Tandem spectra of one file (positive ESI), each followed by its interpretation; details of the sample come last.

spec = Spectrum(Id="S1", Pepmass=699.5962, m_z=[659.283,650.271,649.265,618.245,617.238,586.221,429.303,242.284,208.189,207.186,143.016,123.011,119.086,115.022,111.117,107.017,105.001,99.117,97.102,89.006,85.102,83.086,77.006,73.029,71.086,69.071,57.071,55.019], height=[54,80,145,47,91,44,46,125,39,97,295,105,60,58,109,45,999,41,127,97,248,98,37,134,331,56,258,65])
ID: Low-mass fragments fit 119.086 C9H11+, 111.117 C8H15+, 97.102 C7H13+, 85.102 C6H13+, 83.086 C6H11+, 73.029 C3H5O2+, 71.086 C5H11+, 69.071 C5H9+, 57.071 C4H9+, 55.019 C3H3O+. No formula scored well. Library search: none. Observed at 1247 s.

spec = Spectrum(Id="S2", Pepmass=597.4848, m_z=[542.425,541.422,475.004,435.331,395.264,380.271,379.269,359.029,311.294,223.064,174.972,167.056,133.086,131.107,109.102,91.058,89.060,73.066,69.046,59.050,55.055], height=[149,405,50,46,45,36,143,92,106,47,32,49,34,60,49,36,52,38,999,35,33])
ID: Tentative composition C37H66NaO4+. This ion alone may not settle the call. Much of the strong signal is not assigned to this ion. Observed at 1247 s.

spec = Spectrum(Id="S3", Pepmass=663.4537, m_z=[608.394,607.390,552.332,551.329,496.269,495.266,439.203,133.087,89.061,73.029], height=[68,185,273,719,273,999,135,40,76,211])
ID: [M+H]+ of C42H63O4P, probably Tris(2,4-di-tert-butylphenyl)phosphate, CC(C)(C)c1ccc(OP(=O)(Oc2ccc(C(C)(C)C)cc2C(C)(C)C)Oc2ccc(C(C)(C)C)cc2C(C)(C)C)c(C(C)(C)C)c1. Class: Organic phosphoric acids and derivatives. Observed at 1248 s.
Chance of each structure for C42H63O4P [M+H]+: Tris(2,4-di-tert-butylphenyl)phosphate, CC(C)(C)c1ccc(OP(=O)(Oc2ccc(C(C)(C)C)cc2C(C)(C)C)Oc2ccc(C(C)(C)C)cc2C(C)(C)C)c(C(C)(C)C)c1 (0.82); other (0.18)
Peaks: 495.266: C30H40O4P+; 551.329: C34H48O4P+

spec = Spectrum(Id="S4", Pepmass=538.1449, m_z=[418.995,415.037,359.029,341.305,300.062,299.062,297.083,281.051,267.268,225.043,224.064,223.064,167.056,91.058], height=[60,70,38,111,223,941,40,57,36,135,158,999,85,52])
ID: Reads as siloxane background ion. Observed at 1249 s.

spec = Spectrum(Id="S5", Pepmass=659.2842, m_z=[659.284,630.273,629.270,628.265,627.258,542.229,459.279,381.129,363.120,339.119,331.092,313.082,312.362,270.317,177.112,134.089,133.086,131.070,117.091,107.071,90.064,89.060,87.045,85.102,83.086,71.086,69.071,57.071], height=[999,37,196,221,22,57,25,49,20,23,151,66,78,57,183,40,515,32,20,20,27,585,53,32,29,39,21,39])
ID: Low-mass fragments fit 89.060 C4H9O2+, 87.045 C4H7O2+, 85.102 C6H13+, 83.086 C6H11+, 71.086 C5H11+, 57.071 C4H9+. No formula scored well. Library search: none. Observed at 1249 s.

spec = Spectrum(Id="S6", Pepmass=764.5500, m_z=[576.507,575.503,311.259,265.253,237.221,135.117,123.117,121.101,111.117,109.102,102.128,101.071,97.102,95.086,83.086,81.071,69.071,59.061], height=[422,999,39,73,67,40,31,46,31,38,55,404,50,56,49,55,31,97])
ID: Low-mass fragments fit 102.128 C6H16N+, 101.071 C4H9N2O+, 95.086 C7H11+, 81.071 C6H9+, 59.061 C2H7N2+. No formula scored well. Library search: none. Observed at 1249 s.

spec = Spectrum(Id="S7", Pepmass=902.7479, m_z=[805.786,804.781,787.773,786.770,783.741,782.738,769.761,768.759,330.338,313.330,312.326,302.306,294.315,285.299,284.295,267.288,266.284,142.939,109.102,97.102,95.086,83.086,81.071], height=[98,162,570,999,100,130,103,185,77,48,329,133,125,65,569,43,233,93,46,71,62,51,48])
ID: Low-mass fragments fit 97.102 C7H13+, 95.086 C7H11+, 83.086 C6H11+. No formula scored well. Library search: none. Observed at 1249 s.

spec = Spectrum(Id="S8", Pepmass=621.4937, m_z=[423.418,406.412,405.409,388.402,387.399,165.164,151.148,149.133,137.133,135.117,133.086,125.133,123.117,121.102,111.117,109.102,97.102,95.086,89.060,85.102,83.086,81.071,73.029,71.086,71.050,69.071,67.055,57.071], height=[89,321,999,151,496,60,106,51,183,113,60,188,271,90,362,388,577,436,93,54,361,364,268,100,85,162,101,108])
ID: Ion formula C34H69O9+; adduct and structure open. Class: Fatty Acyls. Observed at 1250 s.
Peaks: 57.071: C4H9+; 67.055: C5H7+; 69.071: C5H9+; 71.050: C4H7O+; 71.086: C5H11+; 73.029: C3H5O2+; 81.071: C6H9+; 83.086: C6H11+; 85.102: C6H13+; 95.086: C7H11+; 97.102: C7H13+; 109.102: C8H13+; 111.117: C8H15+; 121.102: C9H13+; 123.117: C9H15+; 125.133: C9H17+; 135.117: C10H15+; 137.133: C10H17+; 149.133: C11H17+; 151.148: C11H19+; 165.164: C12H21+

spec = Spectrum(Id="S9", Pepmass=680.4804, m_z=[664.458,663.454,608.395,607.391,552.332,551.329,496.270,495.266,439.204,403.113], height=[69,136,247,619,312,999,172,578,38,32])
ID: [M+NH4]+ of C42H63O4P, probably Tris(2,4-di-tert-butylphenyl)phosphate, CC(C)(C)c1ccc(OP(=O)(Oc2ccc(C(C)(C)C)cc2C(C)(C)C)Oc2ccc(C(C)(C)C)cc2C(C)(C)C)c(C(C)(C)C)c1. Class: Organic phosphoric acids and derivatives. Observed at 1250 s.
Chance of each structure for C42H63O4P [M+NH4]+: Tris(2,4-di-tert-butylphenyl)phosphate, CC(C)(C)c1ccc(OP(=O)(Oc2ccc(C(C)(C)C)cc2C(C)(C)C)Oc2ccc(C(C)(C)C)cc2C(C)(C)C)c(C(C)(C)C)c1 (0.80); other (0.20)
Peaks: 495.266: C30H40O4P+; 551.329: C34H48O4P+; 607.391: C38H56O4P+; 663.454: C42H64O4P+

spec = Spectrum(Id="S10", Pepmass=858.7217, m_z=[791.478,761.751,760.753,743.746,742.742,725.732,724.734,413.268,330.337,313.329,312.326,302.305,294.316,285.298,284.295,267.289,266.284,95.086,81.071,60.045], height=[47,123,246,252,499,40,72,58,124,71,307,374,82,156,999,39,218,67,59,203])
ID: Low-mass fragments fit 95.086 C7H11+, 81.071 C6H9+, 60.045 C2H6NO+. No formula scored well. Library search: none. Observed at 1251 s.

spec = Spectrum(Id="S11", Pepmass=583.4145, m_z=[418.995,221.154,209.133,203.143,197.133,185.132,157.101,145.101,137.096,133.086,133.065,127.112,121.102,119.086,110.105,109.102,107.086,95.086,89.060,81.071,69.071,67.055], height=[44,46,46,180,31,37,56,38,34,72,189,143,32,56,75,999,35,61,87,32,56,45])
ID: Likely formula C40H54O3 ([M+H]+, ion C40H55O3+). Class: Prenol lipids. This scan alone may not settle the call. Observed at 1253 s.
Chance of each structure for C40H54O3 [M+H]+: CC(C#CC1=C(C)CC(O)CC1(C)C)=CC=CC(C)=CC=CC=C(C)C=CC=C(C)C=CC(=O)C1(C)CC(O)CC1(C)C (in silico) (0.09); CC(C=CC=C(C)C=CC1=C(C)C(=O)CCC1(C)C)=CC=CC=C(C)C=CC=C(C)C=CC1C(C)C(=O)C(O)CC1(C)C (0.05); other (0.86)
Peaks: 67.055: C5H7+; 69.071: C5H9+; 95.086: C7H11+; 109.102: C8H13+; 119.086: C9H11+; 127.112: C8H15O+; 133.065: C9H9O+; 157.101: C12H13+; 203.143: C14H19O+; 209.133: C16H17+; 221.154: C14H21O2+

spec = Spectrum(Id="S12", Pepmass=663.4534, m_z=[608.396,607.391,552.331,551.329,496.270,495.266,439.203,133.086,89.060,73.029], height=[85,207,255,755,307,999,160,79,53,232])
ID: [M+H]+ of C42H63O4P, probably Tris(2,4-di-tert-butylphenyl)phosphate, CC(C)(C)c1ccc(OP(=O)(Oc2ccc(C(C)(C)C)cc2C(C)(C)C)Oc2ccc(C(C)(C)C)cc2C(C)(C)C)c(C(C)(C)C)c1. Class: Organic phosphoric acids and derivatives. Observed at 1255 s.
Chance of each structure for C42H63O4P [M+H]+: Tris(2,4-di-tert-butylphenyl)phosphate, CC(C)(C)c1ccc(OP(=O)(Oc2ccc(C(C)(C)C)cc2C(C)(C)C)Oc2ccc(C(C)(C)C)cc2C(C)(C)C)c(C(C)(C)C)c1 (0.81); other (0.19)
Peaks: 495.266: C30H40O4P+; 551.329: C34H48O4P+

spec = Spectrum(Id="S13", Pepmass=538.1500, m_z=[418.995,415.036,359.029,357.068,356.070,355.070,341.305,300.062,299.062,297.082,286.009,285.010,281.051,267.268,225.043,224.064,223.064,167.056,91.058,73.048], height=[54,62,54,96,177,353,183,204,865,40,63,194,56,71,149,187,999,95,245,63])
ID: Reads as siloxane background ion. Observed at 1255 s.

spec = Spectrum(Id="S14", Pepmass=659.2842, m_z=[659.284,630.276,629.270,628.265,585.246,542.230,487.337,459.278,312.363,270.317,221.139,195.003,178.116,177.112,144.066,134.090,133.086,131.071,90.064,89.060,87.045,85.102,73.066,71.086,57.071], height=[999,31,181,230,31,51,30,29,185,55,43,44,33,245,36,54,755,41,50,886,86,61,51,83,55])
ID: Low-mass fragments fit 89.060 C4H9O2+, 87.045 C4H7O2+, 85.102 C6H13+, 73.066 C4H9O+, 71.086 C5H11+, 57.071 C4H9+. No formula scored well. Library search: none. Observed at 1256 s.

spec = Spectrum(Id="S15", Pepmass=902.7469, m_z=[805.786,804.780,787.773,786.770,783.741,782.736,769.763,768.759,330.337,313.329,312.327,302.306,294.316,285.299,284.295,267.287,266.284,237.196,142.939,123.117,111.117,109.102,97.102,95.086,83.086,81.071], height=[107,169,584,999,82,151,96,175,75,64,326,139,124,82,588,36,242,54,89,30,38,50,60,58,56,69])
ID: Low-mass fragments fit 109.102 C8H13+, 97.102 C7H13+, 95.086 C7H11+, 83.086 C6H11+, 81.071 C6H9+. No formula scored well. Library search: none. Observed at 1257 s.

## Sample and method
Sample origin: Nostoc punctiforme
Acquired on: Q Exactive
Study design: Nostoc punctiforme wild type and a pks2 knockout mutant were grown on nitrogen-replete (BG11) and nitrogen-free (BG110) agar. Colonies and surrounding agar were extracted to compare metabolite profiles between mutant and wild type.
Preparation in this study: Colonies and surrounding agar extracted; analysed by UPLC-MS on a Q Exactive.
Sample: genotype: wild type; extract: colony and surrounding agar; strain: ATCC 29133 (PCC 73102)
Study: Nostoc punctiforme ATCC 29133
Accession: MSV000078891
